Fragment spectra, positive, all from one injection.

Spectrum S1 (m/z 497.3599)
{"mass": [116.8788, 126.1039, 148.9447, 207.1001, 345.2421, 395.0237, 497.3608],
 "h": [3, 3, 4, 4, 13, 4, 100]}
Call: Ion formula probably C30H50NaO4+. A better scan would help confirm this. Confidence 0.80. RT 389 s.
Annotated peaks: m/z 497.3608 C30H50NaO4+ precursor; m/z 345.2421 C22H33O3+; m/z 207.1001 C10H16NaO3+
Candidates for C30H50O4 [M+Na]+, with the chance of each: Bryodulcosigenin, CC(CCC(O)C(C)(C)O)C1CCC2(C)C3CC=C4C(CCC(O)C4(C)C)C3(C)C(=O)CC12C: 0.30; not listed: 0.70

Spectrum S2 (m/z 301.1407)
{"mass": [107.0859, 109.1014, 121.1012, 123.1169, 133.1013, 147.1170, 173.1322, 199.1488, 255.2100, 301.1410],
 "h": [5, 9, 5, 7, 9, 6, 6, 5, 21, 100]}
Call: Likely formula C16H22O4 ([M+Na]+, ion C16H22NaO4+). Confidence 0.74. RT 402 s.
Annotated peaks: m/z 301.1410 C16H22NaO4+ precursor; m/z 199.1488 C15H19+; m/z 173.1322 C13H17+; m/z 147.1170 C11H15+; m/z 133.1013 C10H13+; m/z 123.1169 C9H15+; m/z 121.1012 C9H13+; m/z 109.1014 C8H13+; m/z 107.0859 C8H11+
Candidates for C16H22O4 [M+Na]+, with the chance of each: Dibutyl phthalate, CCCCOC(=O)c1ccccc1C(=O)OCCCC: 0.22; Diisobutyl phthalate, CC(C)COC(=O)c1ccccc1C(=O)OCC(C)C: 0.08; Dibutyl terephthalate, CCCCOC(=O)c1ccc(C(=O)OCCCC)cc1: 0.06; not listed: 0.64

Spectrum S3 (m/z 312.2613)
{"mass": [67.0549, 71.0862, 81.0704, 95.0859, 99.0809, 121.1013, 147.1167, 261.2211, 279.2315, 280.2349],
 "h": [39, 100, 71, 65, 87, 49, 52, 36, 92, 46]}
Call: A weak lead: FA 18:2;O methyl ester, C19H34O3, [M+H]+. What was isolated is the M+1 isotope of that ion. Confidence 0.60. RT 394 s.

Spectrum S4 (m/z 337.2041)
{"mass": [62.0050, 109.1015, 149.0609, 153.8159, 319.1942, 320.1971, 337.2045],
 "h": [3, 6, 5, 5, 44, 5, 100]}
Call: Mass differences fit H2O to 319.1942. Candidate ion formulas, none certain: C19H30ClN2O+ (52% of fragment height); C16H33O5S+ (52% of fragment height). If right, neutral C19H29ClN2O, [M+H]+. If C19H30ClN2O+: fragments: 319.1942 C19H28ClN2+, 109.1015 C8H13+. RT 390 s.

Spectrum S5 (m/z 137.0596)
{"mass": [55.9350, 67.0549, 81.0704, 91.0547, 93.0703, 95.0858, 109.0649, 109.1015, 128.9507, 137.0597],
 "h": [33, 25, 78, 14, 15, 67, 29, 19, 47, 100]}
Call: Ion formula C8H9O2+; adduct and structure open. RT 390 s.

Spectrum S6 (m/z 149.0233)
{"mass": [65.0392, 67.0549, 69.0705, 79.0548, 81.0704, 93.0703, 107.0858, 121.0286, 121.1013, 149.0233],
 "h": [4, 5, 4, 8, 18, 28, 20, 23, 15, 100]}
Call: Ion formula C8H5O3+; adduct and structure open. RT 403 s.

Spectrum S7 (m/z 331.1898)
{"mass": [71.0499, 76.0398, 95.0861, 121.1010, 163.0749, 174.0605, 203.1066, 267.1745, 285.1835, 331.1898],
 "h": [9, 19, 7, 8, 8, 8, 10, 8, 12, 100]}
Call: Ion formula probably C20H27O4+. Confidence 0.87. RT 383 s.
Annotated peaks: m/z 331.1898 C20H27O4+ precursor; m/z 267.1745 C19H23O+ loss of CH2O2 + H2O; m/z 203.1066 C13H15O2+; m/z 163.0749 C10H11O2+; m/z 121.1010 C9H13+; m/z 95.0861 C7H11+; m/z 71.0499 C4H7O+

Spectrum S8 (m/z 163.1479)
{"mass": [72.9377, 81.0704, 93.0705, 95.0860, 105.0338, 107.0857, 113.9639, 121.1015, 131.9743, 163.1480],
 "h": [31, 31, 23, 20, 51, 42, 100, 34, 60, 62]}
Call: Ion formula probably C12H19+. RT 397 s.

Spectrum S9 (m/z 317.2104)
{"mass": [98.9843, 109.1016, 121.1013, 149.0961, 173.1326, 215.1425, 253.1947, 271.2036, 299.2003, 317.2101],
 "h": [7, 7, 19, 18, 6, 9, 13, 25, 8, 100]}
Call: Ion formula probably C20H29O3+. Confidence 0.87. RT 398 s.
Annotated peaks: m/z 317.2101 C20H29O3+ precursor; m/z 299.2003 C20H27O2+ loss of H2O; m/z 253.1947 C19H25+ loss of CH2O2 + H2O; m/z 215.1425 C15H19O+; m/z 173.1326 C13H17+; m/z 149.0961 C10H13O+; m/z 121.1013 C9H13+; m/z 109.1016 C8H13+

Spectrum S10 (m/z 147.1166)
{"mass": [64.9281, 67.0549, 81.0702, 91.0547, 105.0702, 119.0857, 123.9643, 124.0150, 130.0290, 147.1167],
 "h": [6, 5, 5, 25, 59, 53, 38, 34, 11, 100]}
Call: Ion formula probably C11H15+. A better scan would help confirm this. Confidence 0.87. RT 393 s.
Annotated peaks: m/z 147.1167 C11H15+ precursor; m/z 119.0857 C9H11+ loss of C2H4; m/z 105.0702 C8H9+ loss of C3H6; m/z 91.0547 C7H7+ loss of C4H8; m/z 81.0702 C6H9+ loss of C5H6; m/z 67.0549 C5H7+ loss of C6H8

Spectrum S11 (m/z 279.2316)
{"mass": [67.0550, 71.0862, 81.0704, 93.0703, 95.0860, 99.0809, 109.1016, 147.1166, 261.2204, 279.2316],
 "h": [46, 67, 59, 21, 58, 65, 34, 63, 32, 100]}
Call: Ion formula C18H31O2+; adduct and structure open. Confidence 1.00. RT 395 s.
Annotated peaks: m/z 279.2316 C18H31O2+ precursor; m/z 147.1166 C11H15+; m/z 109.1016 C8H13+; m/z 99.0809 C6H11O+; m/z 95.0860 C7H11+; m/z 93.0703 C7H9+; m/z 81.0704 C6H9+; m/z 71.0862 C5H11+; m/z 67.0550 C5H7+

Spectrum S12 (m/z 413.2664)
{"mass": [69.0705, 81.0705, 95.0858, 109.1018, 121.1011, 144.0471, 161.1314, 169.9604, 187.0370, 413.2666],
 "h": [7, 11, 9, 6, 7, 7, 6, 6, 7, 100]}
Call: Ion formula probably C24H38NaO4+. Confidence 0.65. RT 388 s.
Annotated peaks: m/z 413.2666 C24H38NaO4+ precursor; m/z 187.0370 C9H8NaO3+; m/z 121.1011 C9H13+; m/z 109.1018 C8H13+; m/z 95.0858 C7H11+; m/z 81.0705 C6H9+; m/z 69.0705 C5H9+

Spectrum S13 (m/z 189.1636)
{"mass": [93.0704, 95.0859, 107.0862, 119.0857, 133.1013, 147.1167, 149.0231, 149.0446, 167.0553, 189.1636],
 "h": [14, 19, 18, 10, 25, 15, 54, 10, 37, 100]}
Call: Ion formula C14H21+; adduct and structure open. Confidence 0.95. RT 404 s.
Annotated peaks: m/z 189.1636 C14H21+ precursor; m/z 147.1167 C11H15+ loss of C3H6; m/z 133.1013 C10H13+ loss of C4H8; m/z 119.0857 C9H11+ loss of C5H10; m/z 107.0862 C8H11+ loss of C6H10; m/z 95.0859 C7H11+ loss of C7H10; m/z 93.0704 C7H9+ loss of C7H12

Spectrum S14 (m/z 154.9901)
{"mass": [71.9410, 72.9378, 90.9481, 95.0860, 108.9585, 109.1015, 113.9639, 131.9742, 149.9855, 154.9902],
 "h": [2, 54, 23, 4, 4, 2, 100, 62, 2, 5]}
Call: Likely inorganic or metal-containing ion. Confidence 0.80. RT 402 s.

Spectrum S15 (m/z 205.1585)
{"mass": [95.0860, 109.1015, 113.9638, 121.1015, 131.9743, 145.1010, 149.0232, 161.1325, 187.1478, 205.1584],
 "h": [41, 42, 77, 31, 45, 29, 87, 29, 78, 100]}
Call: Ion formula C14H21O+; adduct and structure open. Confidence 0.99. RT 404 s.
Annotated peaks: m/z 205.1584 C14H21O+ precursor; m/z 187.1478 C14H19+ loss of H2O; m/z 161.1325 C12H17+ loss of C2H4O; m/z 145.1010 C11H13+ loss of C3H8O; m/z 121.1015 C9H13+ loss of C5H8O; m/z 109.1015 C8H13+ loss of C6H8O; m/z 95.0860 C7H11+
Candidates for C14H20O [M+H]+, with the chance of each: 2-Benzylidene-1-heptanol, CCCCCC(=Cc1ccccc1)CO: 0.12; not listed: 0.88

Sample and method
Sample origin: Rattus norvegicus
Mass spectrometer: Q Exactive
Preparation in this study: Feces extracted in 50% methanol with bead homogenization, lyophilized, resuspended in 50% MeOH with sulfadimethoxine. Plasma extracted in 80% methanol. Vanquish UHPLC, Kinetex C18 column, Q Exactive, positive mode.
Strain: Sprague Dawley
Material: feces
Time: time point 2
Latitude and longitude as deposited: 42.06 N, 87.67 W
Method: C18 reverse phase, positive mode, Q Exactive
Extract: methanol-water methanol-water (1:1)
Treatment: prebiotic diet (GOS and polydextrose)
Data set: ONR Primary - Stool and Plasma
Accession: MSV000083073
